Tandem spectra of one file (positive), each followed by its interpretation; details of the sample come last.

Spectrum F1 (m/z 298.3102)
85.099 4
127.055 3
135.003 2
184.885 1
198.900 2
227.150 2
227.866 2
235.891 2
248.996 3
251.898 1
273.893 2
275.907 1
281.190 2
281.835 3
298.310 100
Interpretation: Ion formula C19H40NO+; adduct and structure open. Retention time: 11.7 min.

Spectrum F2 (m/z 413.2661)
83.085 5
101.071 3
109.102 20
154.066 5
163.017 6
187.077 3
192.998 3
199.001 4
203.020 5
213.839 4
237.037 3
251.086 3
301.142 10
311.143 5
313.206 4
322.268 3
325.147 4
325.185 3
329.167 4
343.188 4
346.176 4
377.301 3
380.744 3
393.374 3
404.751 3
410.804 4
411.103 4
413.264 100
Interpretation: Tentative composition C24H38NaO4+. This scan alone may not settle the call. Retention time: 12.0 min.

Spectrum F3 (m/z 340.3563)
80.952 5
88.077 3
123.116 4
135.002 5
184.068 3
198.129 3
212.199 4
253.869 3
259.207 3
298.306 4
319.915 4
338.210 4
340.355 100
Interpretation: Tentative composition C22H46NO+. The call may need more than this one scan. Retention time: 12.3 min.

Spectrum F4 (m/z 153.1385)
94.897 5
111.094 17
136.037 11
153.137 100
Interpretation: Tentative composition C9H17N2+. Retention time: 11.9 min.

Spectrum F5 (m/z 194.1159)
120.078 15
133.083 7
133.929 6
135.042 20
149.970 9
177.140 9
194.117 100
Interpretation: Ion formula C11H16NO2+; adduct and structure open. This scan alone may not settle the call. Retention time: 11.8 min.

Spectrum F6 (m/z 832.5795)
86.096 8 C5H12N+
123.117 5 C9H15+
146.981 29
164.991 4
184.073 89
185.079 5
207.998 6 C5H7NO6P+
270.031 4
526.318 4
625.521 6
626.533 4
627.530 7 C41H71O4+
647.498 12
648.504 11
649.452 7 C38H66O6P+ loss of C10H17NO2
649.522 17
650.511 8
651.529 11
653.558 4
771.485 12
772.492 5
773.512 28 C45H74O8P+ loss of C3H9N
774.510 17
775.521 4 C45H76O8P+ loss of C3H7N
777.516 5
829.565 4
830.565 64
832.582 100 C48H83NO8P+ (precursor)
Interpretation: Likely formula C48H82NO8P ([M+H]+, ion C48H83NO8P+). This scan alone may not settle the call. Retention time: 12.1 min.

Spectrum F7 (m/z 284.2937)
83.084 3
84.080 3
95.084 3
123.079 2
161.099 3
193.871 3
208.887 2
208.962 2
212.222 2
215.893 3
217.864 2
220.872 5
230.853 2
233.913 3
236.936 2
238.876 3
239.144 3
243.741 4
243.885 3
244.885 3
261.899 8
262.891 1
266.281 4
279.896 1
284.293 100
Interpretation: Tentative composition C18H38NO+. Retention time: 12.0 min.

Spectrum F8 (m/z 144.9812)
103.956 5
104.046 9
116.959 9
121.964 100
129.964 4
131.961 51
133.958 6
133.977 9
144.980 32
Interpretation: Likely inorganic or metal-containing ion. Retention time: 11.8 min.

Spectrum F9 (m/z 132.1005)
79.055 3
86.095 80 C5H12N+ loss of CH2O2
87.095 3
99.020 3
101.008 3
109.020 3
111.020 3
112.018 3
120.021 5
121.964 13
123.958 3
125.969 3
132.100 100 C6H14NO2+ (precursor)
Interpretation: Likely formula C6H13NO2 ([M+H]+, ion C6H14NO2+). This scan alone may not settle the call. Retention time: 11.7 min.
Structure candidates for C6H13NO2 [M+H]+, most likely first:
  0.16 Leucine, CC(C)CC(N)C(=O)O
  0.03 Isoleucine, CCC(C)C(N)C(=O)O
  0.81 not listed

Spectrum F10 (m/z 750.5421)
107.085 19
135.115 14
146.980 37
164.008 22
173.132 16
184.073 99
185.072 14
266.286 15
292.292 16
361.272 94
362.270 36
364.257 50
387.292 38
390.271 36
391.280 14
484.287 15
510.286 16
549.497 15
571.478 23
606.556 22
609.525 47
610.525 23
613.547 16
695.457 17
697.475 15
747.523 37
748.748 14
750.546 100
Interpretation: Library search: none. Formula: undetermined. Neutral losses: C2H8NO4P to 609.525. Small ions: 107.085 C8H11+. Retention time: 11.9 min.

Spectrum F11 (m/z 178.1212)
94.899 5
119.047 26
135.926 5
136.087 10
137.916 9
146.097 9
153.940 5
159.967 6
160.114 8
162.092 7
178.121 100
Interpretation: Tentative composition C11H16NO+. Retention time: 11.8 min.

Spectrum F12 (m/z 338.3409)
81.070 3 C6H9+
83.084 6 C6H11+
93.069 2 C7H9+
95.085 4 C7H11+
97.102 6 C7H13+
100.073 2
111.118 2
121.097 1
123.115 3 C9H15+
125.096 3 C8H13O+
125.131 2 C9H17+
135.114 6
139.108 2
139.148 2 C10H19+ loss of C12H25NO
149.131 4 C11H17+ loss of C11H27NO
150.135 1
151.146 2 C11H19+ loss of C11H25NO
163.146 1 C12H19+ loss of C10H25NO
170.156 2
191.180 1
199.188 1
240.233 3
282.276 2 C18H36NO+ loss of C4H8
303.306 3
321.314 12 C22H41O+ loss of NH3
322.300 2
336.166 2
338.341 100 C22H44NO+ (precursor)
Interpretation: Tentatively the lipid FA 22:1 amide (C22H43NO, [M+H]+). Retention time: 11.9 min.

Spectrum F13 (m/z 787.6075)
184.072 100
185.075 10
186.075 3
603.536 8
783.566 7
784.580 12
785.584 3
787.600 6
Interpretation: Tentative composition C44H85NO8P+. What was isolated is the M+1 isotope of that ion. Retention time: 11.8 min.

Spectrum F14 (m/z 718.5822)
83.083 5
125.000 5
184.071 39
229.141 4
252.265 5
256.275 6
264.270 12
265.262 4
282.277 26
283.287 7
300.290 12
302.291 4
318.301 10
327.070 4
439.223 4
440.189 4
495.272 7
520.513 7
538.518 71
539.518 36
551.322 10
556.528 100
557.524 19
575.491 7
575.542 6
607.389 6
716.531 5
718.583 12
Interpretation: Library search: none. Formula: undetermined. Neutral losses: C6H10O5 to 556.528, C6H12O6 to 538.518. Retention time: 12.4 min.

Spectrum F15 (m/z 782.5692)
86.095 6 C5H12N+
124.999 4 C2H6O4P+
146.981 19
184.072 100 C5H15NO4P+
185.075 5
575.505 6 C37H67O4+
597.489 15
598.487 5 C35H69NO4P+ loss of C9H12O4
599.501 6 C39H67O4+ loss of C5H14NO4P
721.478 9
722.480 4
723.490 7 C41H72O8P+ loss of C3H9N
780.552 50
782.568 39 C44H81NO8P+ (precursor)
Interpretation: Tentative composition C44H81NO8P+. Class: Glycerophospholipids. Retention time: 12.3 min.

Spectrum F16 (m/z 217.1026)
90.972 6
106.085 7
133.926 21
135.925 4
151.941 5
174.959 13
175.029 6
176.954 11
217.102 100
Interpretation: Likely inorganic or metal-containing ion. Retention time: 12.0 min.

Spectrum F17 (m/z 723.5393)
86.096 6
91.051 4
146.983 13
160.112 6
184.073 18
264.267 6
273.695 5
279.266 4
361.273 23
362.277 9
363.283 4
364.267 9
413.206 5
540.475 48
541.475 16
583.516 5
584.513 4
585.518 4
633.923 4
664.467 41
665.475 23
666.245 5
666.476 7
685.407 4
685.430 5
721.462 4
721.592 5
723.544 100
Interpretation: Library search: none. Formula candidates: C39H77N2NaO6P+ (83% of fragment height). Neutral losses: C3H9N to 664.467. Small ions: 160.112 C11H14N+, 86.096 C5H12N+. Retention time: 12.0 min.

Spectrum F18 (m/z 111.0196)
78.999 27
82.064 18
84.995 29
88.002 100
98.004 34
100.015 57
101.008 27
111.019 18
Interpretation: Tentative composition C2H8O3P+. This scan alone may not settle the call. Much of the strong signal is not assigned to this ion. Retention time: 12.3 min.

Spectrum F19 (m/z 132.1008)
78.998 5
86.095 100 C5H12N+ loss of CH2O2
88.002 4
90.054 5 C3H8NO2+ loss of C3H6
97.010 12
100.015 7
111.018 38
112.015 11
113.016 7
115.963 11
120.026 7
121.964 15
123.959 5
126.965 4
132.100 98 C6H14NO2+ (precursor)
Interpretation: [M+H]+ of C6H13NO2; a weak lead is Leucine, CC(C)CC(N)C(=O)O or something close to it. Class: Carboxylic acids and derivatives. Retention time: 12.2 min.
Structure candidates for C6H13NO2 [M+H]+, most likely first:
  0.61 Leucine, CC(C)CC(N)C(=O)O
  0.08 Isoleucine, CCC(C)C(N)C(=O)O
  0.31 not listed

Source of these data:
Organism or sample type: Mus musculus
MS platform: maXis
Study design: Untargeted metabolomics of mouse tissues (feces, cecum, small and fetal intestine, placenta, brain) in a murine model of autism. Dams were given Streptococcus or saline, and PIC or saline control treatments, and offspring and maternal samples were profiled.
Dataset: CalTech murine model autism study
MassIVE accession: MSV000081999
